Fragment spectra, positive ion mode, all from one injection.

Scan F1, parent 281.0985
61.0118:24 [C2H5S+];
102.0542:7 [C4H8NO2+];
104.0523:100 [C4H10NS+];
105.0559:5;
106.0492:5 [C3H8NO3+];
111.0565:12;
130.0501:5 [C5H8NO3+];
133.0308:43 [C5H9O2S+];
139.0862:25 [C7H11N2O+];
142.0669:11 [C7H12NS+];
150.0590:40 [C5H12NO2S+];
151.0605:3;
157.0612:8 [C6H9N2O3+];
159.0589:19 [C6H11N2OS+];
187.0901:4 [C8H15N2OS+ loss of C2H6O2S];
190.0715:4 [C8H16NS2+ loss of C2H5NO3];
216.0668:4;
233.0935:9 [C9H17N2O3S+ loss of CH4S]
[M+H]+ of C10H20N2O3S2; probably H-met-met-oh, CSCCC(N)C(=O)NC(CCSC)C(=O)O or a near isomer. Likely class: Carboxylic acids and derivatives. (p = 0.76). Elutes at 2.7 min.
Possible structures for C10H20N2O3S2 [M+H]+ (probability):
  H-met-met-oh, CSCCC(N)C(=O)NC(CCSC)C(=O)O (0.76)
  other (0.24)

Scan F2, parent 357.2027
91.0538:8 [C7H7+];
112.0871:5;
115.0868:3;
119.0489:15 [C8H7O+];
136.0750:100 [C8H10NO+];
137.0779:10;
147.0429:5 [C9H7O2+];
175.1198:2;
185.1004:5;
197.1303:3;
235.1444:2;
239.1491:19 [C10H23O6+];
256.1756:5;
274.1868:4;
275.1483:7 [C13H23O6+ loss of C4H6N2];
295.1640:2;
321.1540:4;
338.1855:5
Best ion formula, uncertain: C17H29N2O6+. Another ion of the same compound would help confirm this. (p = 0.56). Elutes at 3.6 min.

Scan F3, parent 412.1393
89.0416:5 [C4H9S+];
104.0523:100 [C4H10NS+];
105.0542:6;
133.0315:5 [C5H9O2S+];
139.0866:16 [C7H11N2O+];
142.0679:73 [C7H12NS+];
143.0710:8;
150.0585:23 [C5H12NO2S+];
170.0630:6 [C8H12NOS+];
187.0898:87 [C8H15N2OS+];
188.0936:8;
190.0716:30 [C8H16NS2+];
233.0951:10 [C9H17N2O3S+];
235.0935:40 [C9H19N2OS2+];
236.0962:6;
237.0848:6;
264.0719:6 [C10H18NO3S2+];
281.0996:24 [C10H21N2O3S2+]
[M+H]+ of C15H29N3O4S3; probably Met-Met-Met, CSCCC(N)C(=O)NC(CCSC)C(=O)NC(CCSC)C(=O)O or a near isomer. (p = 0.77). Elutes at 4.0 min.
Possible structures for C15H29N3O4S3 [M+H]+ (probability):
  Met-Met-Met, CSCCC(N)C(=O)NC(CCSC)C(=O)NC(CCSC)C(=O)O (0.77)
  other (0.23)

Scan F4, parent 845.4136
70.0655:6 [C4H8N+];
159.0913:6 [C10H11N2+];
183.1493:75 [C10H19N2O+];
184.1529:10;
188.0707:12 [C11H10NO2+];
205.0974:13;
211.1445:44;
212.1479:6;
268.1662:9;
318.1822:13;
415.2354:58;
416.2388:15;
484.2437:5;
546.2755:5;
729.3726:5;
743.3691:11;
743.8701:8;
845.4142:100 [C46H58N6NaO8+ (precursor)]
Best ion formula, uncertain: C46H58N6NaO8+. Another ion of the same compound would help confirm this. (p = 0.55). Elutes at 4.2 min.

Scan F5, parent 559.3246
86.0969:47 [C5H12N+];
175.1199:12;
183.1140:11;
185.1653:100 [C10H21N2O+];
186.1690:16;
200.1400:22;
213.1603:35 [C11H21N2O2+];
216.0981:19 [C8H14N3O4+];
227.0641:10;
228.1325:22 [C10H18N3O3+];
244.0943:48;
305.1615:16;
322.1888:26;
357.1767:11;
358.1390:32 [C18H20N3O5+];
435.2750:27;
471.2219:13 [C24H31N4O6+ loss of C4H12N2];
548.3565:17
Best ion formula, uncertain: C28H43N6O6+. This scan alone may not settle the call. (p = 0.73). Elutes at 4.3 min.

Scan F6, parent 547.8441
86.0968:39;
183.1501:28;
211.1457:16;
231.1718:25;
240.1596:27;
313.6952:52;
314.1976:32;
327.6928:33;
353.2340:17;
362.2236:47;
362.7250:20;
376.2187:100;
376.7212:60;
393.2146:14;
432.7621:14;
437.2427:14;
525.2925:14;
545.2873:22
Small ions: 86.0968 C5H12N+. Often a marker: 86.0968 (leucine or isoleucine immonium); isomers are possible. No formula scored well. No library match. Elutes at 4.6 min.

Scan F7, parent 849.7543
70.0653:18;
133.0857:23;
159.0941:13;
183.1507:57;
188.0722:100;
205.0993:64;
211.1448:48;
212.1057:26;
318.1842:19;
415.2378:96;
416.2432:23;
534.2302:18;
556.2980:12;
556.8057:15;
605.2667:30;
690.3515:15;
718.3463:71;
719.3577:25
Small ions: 70.0653 C4H8N+. Often a marker: 70.0653 (proline immonium); isomers are possible. No formula scored well. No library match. Elutes at 4.7 min.

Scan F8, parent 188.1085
130.0655:4 [C9H8N+ loss of C3H6O];
144.0808:11 [C10H10N+ loss of C2H4O];
145.0893:100;
146.0938:10;
173.0840:15
Best ion formula, uncertain: C12H14NO+. This scan alone may not settle the call. (p = 0.75). Elutes at 4.7 min.

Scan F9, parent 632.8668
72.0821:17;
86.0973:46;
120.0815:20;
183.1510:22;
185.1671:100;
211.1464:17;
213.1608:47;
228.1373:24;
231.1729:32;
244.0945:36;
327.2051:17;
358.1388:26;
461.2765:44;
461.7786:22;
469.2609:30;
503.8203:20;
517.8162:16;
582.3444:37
Losses from the precursor: C5H7NO3 to 503.8203. Small ions: 120.0815 C8H10N+, 86.0973 C5H12N+. Often a marker: 120.0815 (phenylalanine immonium), 86.0973 (leucine or isoleucine immonium); isomers are possible. No formula scored well. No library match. Elutes at 4.8 min.

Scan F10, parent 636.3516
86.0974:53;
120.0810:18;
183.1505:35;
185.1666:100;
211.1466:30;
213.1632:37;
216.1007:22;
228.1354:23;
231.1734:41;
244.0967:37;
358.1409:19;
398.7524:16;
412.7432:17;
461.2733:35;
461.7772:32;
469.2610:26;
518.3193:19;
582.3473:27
Small ions: 120.0810 C8H10N+, 86.0974 C5H12N+. Often a marker: 120.0810 (phenylalanine immonium), 86.0974 (leucine or isoleucine immonium); isomers are possible. No formula scored well. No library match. Elutes at 4.8 min.

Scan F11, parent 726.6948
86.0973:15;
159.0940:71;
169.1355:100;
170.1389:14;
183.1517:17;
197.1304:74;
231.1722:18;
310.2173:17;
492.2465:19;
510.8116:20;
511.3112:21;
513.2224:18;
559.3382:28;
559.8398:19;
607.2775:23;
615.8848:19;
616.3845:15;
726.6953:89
Small ions: 86.0973 C5H12N+. Often a marker: 86.0973 (leucine or isoleucine immonium); isomers are possible. No formula scored well. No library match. Elutes at 4.9 min.

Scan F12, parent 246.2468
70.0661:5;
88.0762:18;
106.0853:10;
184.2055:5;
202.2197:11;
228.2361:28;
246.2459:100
Losses from the precursor: H2O to 228.2361. No formula scored well. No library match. Elutes at 5.1 min.

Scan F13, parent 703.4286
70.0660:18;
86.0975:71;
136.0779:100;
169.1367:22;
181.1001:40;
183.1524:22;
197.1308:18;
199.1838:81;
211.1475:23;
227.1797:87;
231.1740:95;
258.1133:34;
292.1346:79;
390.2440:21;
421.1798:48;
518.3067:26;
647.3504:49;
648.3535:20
Small ions: 86.0975 C5H12N+, 70.0660 C4H8N+. Often a marker: 86.0975 (leucine or isoleucine immonium), 70.0660 (proline immonium); isomers are possible. No formula scored well. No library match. Elutes at 5.1 min.

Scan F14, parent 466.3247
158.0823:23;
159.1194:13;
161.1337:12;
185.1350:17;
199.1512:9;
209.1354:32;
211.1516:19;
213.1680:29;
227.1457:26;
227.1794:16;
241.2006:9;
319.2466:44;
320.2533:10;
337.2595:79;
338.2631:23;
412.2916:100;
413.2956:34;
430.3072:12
Losses from the precursor: 3 H2O to 412.2916. No formula scored well. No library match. Elutes at 5.3 min.

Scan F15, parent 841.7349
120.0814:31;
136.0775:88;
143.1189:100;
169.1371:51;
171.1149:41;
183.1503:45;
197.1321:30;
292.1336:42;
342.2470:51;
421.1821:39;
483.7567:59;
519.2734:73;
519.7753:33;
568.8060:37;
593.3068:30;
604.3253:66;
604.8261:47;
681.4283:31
Small ions: 143.1189 C7H15N2O+, 120.0814 C8H10N+. Often a marker: 120.0814 (phenylalanine immonium); isomers are possible. No formula scored well. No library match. Elutes at 5.4 min.

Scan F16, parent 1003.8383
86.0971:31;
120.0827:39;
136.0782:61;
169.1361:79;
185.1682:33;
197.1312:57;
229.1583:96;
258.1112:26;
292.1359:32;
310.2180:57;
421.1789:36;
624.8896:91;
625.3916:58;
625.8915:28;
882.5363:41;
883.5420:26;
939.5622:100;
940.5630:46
Small ions: 86.0971 C5H12N+. Often a marker: 86.0971 (leucine or isoleucine immonium); isomers are possible. No formula scored well. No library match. Elutes at 5.4 min.

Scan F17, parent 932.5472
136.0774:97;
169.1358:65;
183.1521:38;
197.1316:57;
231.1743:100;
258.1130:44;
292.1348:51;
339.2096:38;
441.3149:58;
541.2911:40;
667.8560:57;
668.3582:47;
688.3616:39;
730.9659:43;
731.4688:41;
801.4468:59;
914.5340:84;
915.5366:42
Losses from the precursor: H2O to 914.5340. No formula scored well. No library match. Elutes at 5.5 min.

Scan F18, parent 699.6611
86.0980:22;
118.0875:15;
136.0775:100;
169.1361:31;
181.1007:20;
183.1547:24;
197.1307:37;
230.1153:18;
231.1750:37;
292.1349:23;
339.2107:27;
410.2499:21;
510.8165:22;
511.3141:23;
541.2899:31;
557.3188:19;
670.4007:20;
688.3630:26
No formula scored well. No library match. Elutes at 5.5 min.

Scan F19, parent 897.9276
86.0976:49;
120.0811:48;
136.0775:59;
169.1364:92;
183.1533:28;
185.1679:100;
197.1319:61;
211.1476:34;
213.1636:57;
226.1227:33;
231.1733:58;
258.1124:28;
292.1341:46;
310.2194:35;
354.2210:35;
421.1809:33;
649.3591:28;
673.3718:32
Small ions: 120.0811 C8H10N+, 86.0976 C5H12N+. Often a marker: 120.0811 (phenylalanine immonium), 86.0976 (leucine or isoleucine immonium); isomers are possible. No formula scored well. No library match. Elutes at 5.7 min.

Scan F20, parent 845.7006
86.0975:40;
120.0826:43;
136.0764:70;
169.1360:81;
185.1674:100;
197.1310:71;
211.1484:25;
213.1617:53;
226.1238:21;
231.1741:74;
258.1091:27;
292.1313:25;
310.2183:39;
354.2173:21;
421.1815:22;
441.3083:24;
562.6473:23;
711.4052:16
Small ions: 136.0764 C8H10NO+, 86.0975 C5H12N+. Often a marker: 136.0764 (tyrosine immonium), 86.0975 (leucine or isoleucine immonium); isomers are possible. No formula scored well. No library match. Elutes at 5.7 min.

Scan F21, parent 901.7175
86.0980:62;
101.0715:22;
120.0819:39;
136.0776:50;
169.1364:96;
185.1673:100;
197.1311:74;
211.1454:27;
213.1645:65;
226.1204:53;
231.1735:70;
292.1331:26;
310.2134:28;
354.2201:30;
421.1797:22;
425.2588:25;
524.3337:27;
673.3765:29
Small ions: 101.0715 C4H9N2O+. No formula scored well. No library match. Elutes at 5.7 min.

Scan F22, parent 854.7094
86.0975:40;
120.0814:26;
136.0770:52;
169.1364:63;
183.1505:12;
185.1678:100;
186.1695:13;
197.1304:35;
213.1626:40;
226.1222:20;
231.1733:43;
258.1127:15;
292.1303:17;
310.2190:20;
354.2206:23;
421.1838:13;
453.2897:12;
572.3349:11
Small ions: 120.0814 C8H10N+, 86.0975 C5H12N+. Often a marker: 120.0814 (phenylalanine immonium), 86.0975 (leucine or isoleucine immonium); isomers are possible. No formula scored well. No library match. Elutes at 5.8 min.

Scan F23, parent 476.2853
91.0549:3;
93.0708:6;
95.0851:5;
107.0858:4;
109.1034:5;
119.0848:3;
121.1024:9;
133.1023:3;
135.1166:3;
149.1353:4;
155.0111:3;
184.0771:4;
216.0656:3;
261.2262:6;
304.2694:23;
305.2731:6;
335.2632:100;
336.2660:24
Losses from the precursor: C2H8NO4P to 335.2632. Small ions: 95.0851 C7H11+, 93.0708 C7H9+. No formula scored well. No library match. Elutes at 6.5 min.

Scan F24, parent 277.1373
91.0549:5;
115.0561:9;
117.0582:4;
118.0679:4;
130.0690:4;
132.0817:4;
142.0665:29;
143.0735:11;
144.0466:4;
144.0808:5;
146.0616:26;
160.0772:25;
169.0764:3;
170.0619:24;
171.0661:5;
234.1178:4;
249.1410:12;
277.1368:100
Losses from the precursor: CO to 249.1410. Small ions: 144.0808 C10H10N+, 91.0549 C7H7+. Often a marker: 91.0549 (benzyl or tropylium); isomers are possible. No formula scored well. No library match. Elutes at 6.5 min.

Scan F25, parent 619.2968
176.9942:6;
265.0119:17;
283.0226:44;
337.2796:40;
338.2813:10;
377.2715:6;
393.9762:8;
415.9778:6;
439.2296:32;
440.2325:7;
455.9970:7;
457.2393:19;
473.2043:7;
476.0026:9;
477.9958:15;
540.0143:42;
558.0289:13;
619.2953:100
Losses from the precursor: C6H10O5 to 457.2393, C6H12O6 to 439.2296. No formula scored well. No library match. Elutes at 6.6 min.

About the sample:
Source given for the study: food metagenome
Acquired on: maXis
Sample metadata: food category: food_source_plant; material: Infant_formula_NFS; extract: ethanol-water (9:1); setting: liquid; method: C18 reverse phase UHPLC, ESI positive, Bruker maXis impact HD
Dataset: GFOP - Food - Beverage - Data set 1
Keywords: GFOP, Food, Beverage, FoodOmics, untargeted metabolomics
